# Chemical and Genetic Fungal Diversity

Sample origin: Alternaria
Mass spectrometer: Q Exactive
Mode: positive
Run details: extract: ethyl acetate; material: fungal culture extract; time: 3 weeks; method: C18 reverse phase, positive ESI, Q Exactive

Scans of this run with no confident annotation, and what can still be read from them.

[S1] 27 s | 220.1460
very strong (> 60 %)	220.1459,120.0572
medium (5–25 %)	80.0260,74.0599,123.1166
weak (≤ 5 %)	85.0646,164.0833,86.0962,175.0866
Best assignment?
Ion C11H23ClNO+, likely [M+H]+ of C11H22ClNO; structure open.
Chance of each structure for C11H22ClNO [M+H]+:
- 18% CC1(C)CC(O)CC(C)(C)N1CCCl (in silico)
- 82% none of these
Annotated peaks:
- 74.0599: C3H8NO+
- 80.0260: C2H7ClN+
- 85.0646: C5H9O+
- 86.0962: C5H12N+
- 120.0572: C5H11ClN+
- 123.1166: C9H15+
- 164.0833: C7H15ClNO+
- 220.1459: C11H23ClNO+ precursor

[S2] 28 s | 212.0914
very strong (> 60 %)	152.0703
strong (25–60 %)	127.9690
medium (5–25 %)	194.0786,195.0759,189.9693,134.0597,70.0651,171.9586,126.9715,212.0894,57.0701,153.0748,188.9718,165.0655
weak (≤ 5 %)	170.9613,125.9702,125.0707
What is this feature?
Ion C10H14NO4+, likely [M+H]+ of C10H13NO4; structure open.
Annotated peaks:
- 57.0701: C4H9+
- 70.0651: C4H8N+
- 134.0597: C8H8NO+
- 152.0703: C8H10NO2+
- 212.0894: C10H14NO4+ precursor

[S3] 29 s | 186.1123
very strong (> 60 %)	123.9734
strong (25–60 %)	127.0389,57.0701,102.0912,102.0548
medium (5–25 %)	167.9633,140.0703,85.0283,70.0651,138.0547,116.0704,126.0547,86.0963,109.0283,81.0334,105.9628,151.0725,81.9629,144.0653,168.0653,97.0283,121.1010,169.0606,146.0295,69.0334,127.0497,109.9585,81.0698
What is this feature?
Tentative composition C9H16NO3+.
Annotated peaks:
- 57.0701: C4H9+
- 69.0334: C4H5O+
- 70.0651: C4H8N+
- 81.0334: C5H5O+
- 81.0698: C6H9+
- 85.0283: C4H5O2+
- 86.0963: C5H12N+
- 97.0283: C5H5O2+
- 102.0548: C4H8NO2+
- 102.0912: C5H12NO+
- 109.0283: C6H5O2+
- 116.0704: C5H10NO2+
- 126.0547: C6H8NO2+
- 127.0389: C6H7O3+
- 138.0547: C7H8NO2+
- 140.0703: C7H10NO2+
- 144.0653: C6H10NO3+

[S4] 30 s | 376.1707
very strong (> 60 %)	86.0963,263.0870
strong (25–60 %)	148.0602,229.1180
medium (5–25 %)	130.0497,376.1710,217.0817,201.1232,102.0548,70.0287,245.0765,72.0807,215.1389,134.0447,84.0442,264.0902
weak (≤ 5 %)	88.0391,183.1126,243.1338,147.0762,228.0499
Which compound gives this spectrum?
[M+H]+ of C15H25N3O8; a weak lead is Ile-Asp-Glu, CCC(C)C(N)C(=O)NC(CC(=O)O)C(=O)NC(CCC(=O)O)C(=O)O or something close to it.
Chance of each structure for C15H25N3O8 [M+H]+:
- 38% Ile-Asp-Glu, CCC(C)C(N)C(=O)NC(CC(=O)O)C(=O)NC(CCC(=O)O)C(=O)O
- 5% Leu-Asp-Glu, CC(C)CC(N)C(=O)NC(CC(=O)O)C(=O)NC(CCC(=O)O)C(=O)O
- 57% none of these
Annotated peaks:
- 70.0287: C3H4NO+
- 72.0807: C4H10N+
- 84.0442: C4H6NO+
- 86.0963: C5H12N+
- 88.0391: C3H6NO2+
- 102.0548: C4H8NO2+
- 130.0497: C5H8NO3+
- 134.0447: C4H8NO4+
- 147.0762: C5H11N2O3+
- 148.0602: C5H10NO4+
- 183.1126: C9H15N2O2+
- 201.1232: C9H17N2O3+
- 215.1389: C10H19N2O3+
- 217.0817: C8H13N2O5+
- 228.0499: C9H10NO6+
- 229.1180: C10H17N2O4+
- 243.1338: C11H19N2O4+
- 245.0765: C9H13N2O6+
- 263.0870: C9H15N2O7+
- 376.1710: C15H26N3O8+ precursor

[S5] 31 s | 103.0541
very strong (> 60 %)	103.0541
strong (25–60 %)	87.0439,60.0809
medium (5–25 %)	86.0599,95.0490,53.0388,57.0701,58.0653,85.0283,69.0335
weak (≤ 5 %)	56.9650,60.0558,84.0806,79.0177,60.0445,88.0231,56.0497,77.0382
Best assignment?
Tentative composition C8H7+. This spectrum alone may not be enough to confirm it.

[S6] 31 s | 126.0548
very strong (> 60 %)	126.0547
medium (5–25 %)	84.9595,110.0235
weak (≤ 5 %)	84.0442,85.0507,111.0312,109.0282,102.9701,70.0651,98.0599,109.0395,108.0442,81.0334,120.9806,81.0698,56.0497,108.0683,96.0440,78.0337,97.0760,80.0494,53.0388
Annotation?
The ion is C6H8NO2+.
Annotated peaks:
- 53.0388: C4H5+
- 56.0497: C3H6N+
- 70.0651: C4H8N+
- 78.0337: C5H4N+
- 80.0494: C5H6N+
- 81.0334: C5H5O+
- 84.0442: C4H6NO+
- 96.0440: C5H6NO+
- 98.0599: C5H8NO+
- 108.0442: C6H6NO+
- 109.0282: C6H5O2+
- 110.0235: C5H4NO2+
- 111.0312: C5H5NO2+•
- 126.0547: C6H8NO2+ precursor

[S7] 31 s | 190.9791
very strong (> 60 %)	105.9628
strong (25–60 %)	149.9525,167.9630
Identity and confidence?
Reads as inorganic or metal-containing ion.

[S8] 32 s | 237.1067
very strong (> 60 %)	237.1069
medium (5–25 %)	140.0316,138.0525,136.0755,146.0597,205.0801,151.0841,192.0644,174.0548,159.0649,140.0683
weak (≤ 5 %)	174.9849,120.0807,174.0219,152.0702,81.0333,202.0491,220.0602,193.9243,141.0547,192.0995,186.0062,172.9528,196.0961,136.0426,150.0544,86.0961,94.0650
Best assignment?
The ion is C7H14N6NaO2+. Another ion of the same compound would help confirm this.

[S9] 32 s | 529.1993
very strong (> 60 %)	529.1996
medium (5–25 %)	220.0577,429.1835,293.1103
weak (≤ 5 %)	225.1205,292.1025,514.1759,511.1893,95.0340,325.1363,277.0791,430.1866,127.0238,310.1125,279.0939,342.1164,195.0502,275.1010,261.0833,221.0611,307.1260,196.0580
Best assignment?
Ion C21H34N2NaO12+, likely [M+Na]+ of C21H34N2O12; structure open.
Annotated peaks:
- 95.0340: C2H7O4+
- 127.0238: C2H7O6+
- 195.0502: C6H11O7+
- 196.0580: C7H11NNaO4+
- 220.0577: C9H11NNaO4+
- 225.1205: C9H18N2NaO3+
- 261.0833: C11H14N2NaO4+
- 277.0791: C11H14N2NaO5+
- 279.0939: C11H16N2NaO5+
- 292.1025: C11H18NO8+
- 293.1103: C12H18N2NaO5+
- 307.1260: C13H20N2NaO5+
- 310.1125: C11H20NO9+
- 325.1363: C13H22N2NaO6+
- 342.1164: C13H21NNaO8+
- 429.1835: C17H30N2NaO9+
- 511.1893: C21H32N2NaO11+
- 514.1759: C20H31N2NaO12+•
- 529.1996: C21H34N2NaO12+ precursor

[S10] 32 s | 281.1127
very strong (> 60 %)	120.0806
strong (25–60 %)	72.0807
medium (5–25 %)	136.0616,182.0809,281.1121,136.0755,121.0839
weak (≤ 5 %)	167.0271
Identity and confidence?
Ranked ion formulas (unconfirmed): C13H17N2O5+ 0.72. If right, neutral C13H16N2O5, [M+H]+. Under C13H17N2O5+: assigned ions: 182.0809 C9H12NO3+, 136.0755 C8H10NO+, 120.0806 C8H10N+, 72.0807 C4H10N+.

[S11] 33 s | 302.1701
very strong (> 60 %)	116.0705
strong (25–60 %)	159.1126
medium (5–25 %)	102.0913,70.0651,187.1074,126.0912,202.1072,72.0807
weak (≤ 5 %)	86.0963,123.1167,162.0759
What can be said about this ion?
[M+H]+ of C13H23N3O5; a weak lead is Ser-Val-Pro, CC(C)C(NC(=O)C(N)CO)C(=O)N1CCCC1C(=O)O or something close to it.
Chance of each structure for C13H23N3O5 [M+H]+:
- 70% Ser-Val-Pro, CC(C)C(NC(=O)C(N)CO)C(=O)N1CCCC1C(=O)O
- 30% none of these
Annotated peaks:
- 70.0651: C4H8N+
- 72.0807: C4H10N+
- 86.0963: C5H12N+
- 102.0913: C5H12NO+
- 116.0705: C5H10NO2+
- 123.1167: C9H15+
- 126.0912: C7H12NO+
- 159.1126: C7H15N2O2+
- 162.0759: C6H12NO4+
- 187.1074: C8H15N2O3+
- 202.1072: C9H16NO4+

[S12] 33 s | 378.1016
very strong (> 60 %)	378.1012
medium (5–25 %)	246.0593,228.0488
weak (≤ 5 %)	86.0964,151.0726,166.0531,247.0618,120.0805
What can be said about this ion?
Tentative composition C13H17N5NaO7+.
Annotated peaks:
- 86.0964: C5H12N+
- 120.0805: C8H10N+
- 151.0726: C7H12NaO2+
- 228.0488: C8H7N5NaO2+
- 246.0593: C8H9N5NaO3+
- 378.1012: C13H17N5NaO7+ precursor

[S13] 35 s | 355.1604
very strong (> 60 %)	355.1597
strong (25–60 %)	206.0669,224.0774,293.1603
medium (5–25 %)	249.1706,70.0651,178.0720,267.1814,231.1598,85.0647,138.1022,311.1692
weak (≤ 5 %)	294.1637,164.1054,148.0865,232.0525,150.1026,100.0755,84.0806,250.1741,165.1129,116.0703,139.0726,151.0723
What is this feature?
Fragments with one fitting formula: 150.1026 C8H12N3+, 148.0865 C8H10N3+, 138.1022 C7H12N3+, 100.0755 C5H10NO+, 85.0647 C5H9O+, 70.0651 C4H8N+. Possible markers: 70.0651 (proline immonium).

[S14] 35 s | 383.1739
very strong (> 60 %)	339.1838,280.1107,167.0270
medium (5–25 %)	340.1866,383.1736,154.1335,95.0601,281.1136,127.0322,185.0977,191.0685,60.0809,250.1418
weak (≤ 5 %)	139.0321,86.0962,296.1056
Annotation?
Losses from the precursor: CO2 to 339.1838. Fragments with one fitting formula: 154.1335 C8H16N3+, 95.0601 C5H7N2+, 60.0809 C3H10N+. Ranked ion formulas (unconfirmed): C17H27N4O4S+ 0.17.

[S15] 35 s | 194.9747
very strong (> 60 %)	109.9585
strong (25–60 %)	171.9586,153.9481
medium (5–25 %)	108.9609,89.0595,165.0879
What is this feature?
Reads as inorganic or metal-containing ion.

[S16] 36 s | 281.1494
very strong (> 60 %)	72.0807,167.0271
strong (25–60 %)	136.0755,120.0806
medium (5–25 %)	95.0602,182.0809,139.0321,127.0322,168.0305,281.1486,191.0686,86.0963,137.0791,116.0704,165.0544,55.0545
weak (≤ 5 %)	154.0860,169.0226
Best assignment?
[M+H]+ of C14H20N2O4; a weak lead is Val-Tyr, CC(C)C(N)C(=O)NC(Cc1ccc(O)cc1)C(=O)O or something close to it. Likely class: Carboxylic acids and derivatives.
Chance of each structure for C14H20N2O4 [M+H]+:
- 43% Val-Tyr, CC(C)C(N)C(=O)NC(Cc1ccc(O)cc1)C(=O)O
- 4% CCCC(N)C(=O)NC(Cc1ccc(O)cc1)C(=O)O
- 53% none of these
Annotated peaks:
- 55.0545: C4H7+
- 72.0807: C4H10N+
- 86.0963: C5H12N+
- 95.0602: C5H7N2+
- 116.0704: C5H10NO2+
- 120.0806: C8H10N+
- 136.0755: C8H10NO+
- 154.0860: C8H12NO2+
- 165.0544: C9H9O3+
- 182.0809: C9H12NO3+
- 281.1486: C14H21N2O4+ precursor

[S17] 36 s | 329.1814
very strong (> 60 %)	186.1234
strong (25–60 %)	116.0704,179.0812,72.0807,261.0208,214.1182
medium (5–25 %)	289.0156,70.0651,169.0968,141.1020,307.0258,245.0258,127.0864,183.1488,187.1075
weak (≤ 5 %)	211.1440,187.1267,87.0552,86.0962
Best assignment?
[M+H]+ of C14H24N4O5; a weak lead is Asn-Val-Pro, CC(C)C(NC(=O)C(N)CC(N)=O)C(=O)N1CCCC1C(=O)O or something close to it.
Chance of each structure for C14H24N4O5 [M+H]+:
- 58% Asn-Val-Pro, CC(C)C(NC(=O)C(N)CC(N)=O)C(=O)N1CCCC1C(=O)O
- 42% none of these
Annotated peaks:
- 70.0651: C4H8N+
- 72.0807: C4H10N+
- 86.0962: C5H12N+
- 87.0552: C3H7N2O+
- 116.0704: C5H10NO2+
- 127.0864: C6H11N2O+
- 141.1020: C7H13N2O+
- 169.0968: C8H13N2O2+
- 179.0812: C9H11N2O2+
- 183.1488: C10H19N2O+
- 186.1234: C8H16N3O2+
- 187.1075: C8H15N2O3+
- 211.1440: C11H19N2O2+
- 214.1182: C9H16N3O3+

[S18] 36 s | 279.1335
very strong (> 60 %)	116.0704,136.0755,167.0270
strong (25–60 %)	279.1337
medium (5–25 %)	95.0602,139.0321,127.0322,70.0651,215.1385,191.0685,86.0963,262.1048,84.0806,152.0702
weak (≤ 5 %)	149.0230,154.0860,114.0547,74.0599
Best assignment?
[M+H]+ of C14H18N2O4; probably tyrosyl-proline, NC(Cc1ccc(O)cc1)C(=O)N1CCCC1C(=O)O or a near isomer. Likely class: Carboxylic acids and derivatives.
Chance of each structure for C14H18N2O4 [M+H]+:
- 43% tyrosyl-proline, NC(Cc1ccc(O)cc1)C(=O)N1CCCC1C(=O)O
- 3% NC(Cc1cccc(O)c1)C(=O)N1CCCC1C(=O)O (in silico)
- 54% none of these
Annotated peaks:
- 70.0651: C4H8N+
- 74.0599: C3H8NO+
- 84.0806: C5H10N+
- 86.0963: C5H12N+
- 95.0602: C5H7N2+
- 114.0547: C5H8NO2+
- 116.0704: C5H10NO2+
- 136.0755: C8H10NO+
- 149.0230: C8H5O3+
- 152.0702: C8H10NO2+
- 154.0860: C8H12NO2+
- 279.1337: C14H19N2O4+ precursor

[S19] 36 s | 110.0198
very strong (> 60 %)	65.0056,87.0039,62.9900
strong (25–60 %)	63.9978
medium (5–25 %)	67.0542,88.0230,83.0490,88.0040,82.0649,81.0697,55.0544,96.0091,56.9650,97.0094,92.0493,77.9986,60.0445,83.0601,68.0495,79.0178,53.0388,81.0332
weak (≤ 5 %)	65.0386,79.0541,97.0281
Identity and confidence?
No annotation.
